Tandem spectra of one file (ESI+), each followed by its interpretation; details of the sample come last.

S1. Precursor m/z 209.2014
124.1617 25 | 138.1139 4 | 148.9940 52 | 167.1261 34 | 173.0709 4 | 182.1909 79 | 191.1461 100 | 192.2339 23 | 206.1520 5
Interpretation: The ion is C13H25N2+. A better scan would help confirm this. Observed at 22.5 min.

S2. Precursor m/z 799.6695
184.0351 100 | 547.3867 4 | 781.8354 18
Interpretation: The ion is C46H92N2O6P+. A better scan would help confirm this. Observed at 22.6 min.

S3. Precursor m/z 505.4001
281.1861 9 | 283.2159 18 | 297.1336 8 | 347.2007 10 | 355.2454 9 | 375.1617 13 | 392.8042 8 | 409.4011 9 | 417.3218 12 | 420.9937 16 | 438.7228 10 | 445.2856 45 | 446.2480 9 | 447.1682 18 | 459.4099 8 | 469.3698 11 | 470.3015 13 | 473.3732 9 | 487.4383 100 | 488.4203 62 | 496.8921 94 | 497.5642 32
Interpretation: Ion formula probably C30H53N2O4+. A better scan would help confirm this. Some main peaks are unassigned, so the spectrum may be mixed. Observed at 22.6 min.

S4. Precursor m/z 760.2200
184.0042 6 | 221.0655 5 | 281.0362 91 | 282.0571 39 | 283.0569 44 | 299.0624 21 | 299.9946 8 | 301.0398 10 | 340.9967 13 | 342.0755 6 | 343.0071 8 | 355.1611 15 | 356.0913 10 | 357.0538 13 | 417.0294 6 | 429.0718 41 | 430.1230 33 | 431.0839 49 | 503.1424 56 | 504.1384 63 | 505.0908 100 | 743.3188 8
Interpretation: Reads as siloxane background ion. A better scan would help confirm this. Observed at 22.6 min.

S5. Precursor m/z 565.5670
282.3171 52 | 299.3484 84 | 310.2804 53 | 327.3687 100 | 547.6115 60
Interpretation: Ion formula probably C36H73N2O2+. A better scan would help confirm this. Some main peaks are unassigned, so the spectrum may be mixed. Observed at 22.7 min.

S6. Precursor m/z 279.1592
149.0236 100 C8H5O3+ | 279.1571 9 C16H23O4+ precursor
Interpretation: Likely formula C16H22O4 ([M+H]+, ion C16H23O4+). Observed at 22.7 min.
Structure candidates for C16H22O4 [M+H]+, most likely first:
- Diisobutyl phthalate, CC(C)COC(=O)c1ccccc1C(=O)OCC(C)C: 30%
- Dibutyl phthalate, CCCCOC(=O)c1ccccc1C(=O)OCCCC: 7%
- MEHP, CCCCC(CC)COC(=O)c1ccccc1C(=O)O: 3%
- something else: 60%

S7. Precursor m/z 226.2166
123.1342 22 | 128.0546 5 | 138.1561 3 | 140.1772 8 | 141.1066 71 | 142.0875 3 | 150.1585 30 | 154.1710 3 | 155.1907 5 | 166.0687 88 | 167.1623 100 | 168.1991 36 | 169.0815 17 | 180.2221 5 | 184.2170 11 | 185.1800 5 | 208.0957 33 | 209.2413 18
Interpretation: Ion formula probably C14H28NO+. A better scan would help confirm this. Observed at 22.8 min.

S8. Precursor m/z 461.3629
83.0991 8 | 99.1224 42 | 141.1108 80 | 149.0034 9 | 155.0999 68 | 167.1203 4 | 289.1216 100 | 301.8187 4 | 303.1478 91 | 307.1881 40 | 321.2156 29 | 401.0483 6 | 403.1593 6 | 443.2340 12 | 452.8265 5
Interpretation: The ion is C29H49O4+. A better scan would help confirm this. Some main peaks are unassigned, so the spectrum may be mixed. Observed at 22.8 min.

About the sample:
MS platform: LTQ Velos ETD
Method: LC-MS/MS lipidomics, positive mode
Run type: pooled QC
Project: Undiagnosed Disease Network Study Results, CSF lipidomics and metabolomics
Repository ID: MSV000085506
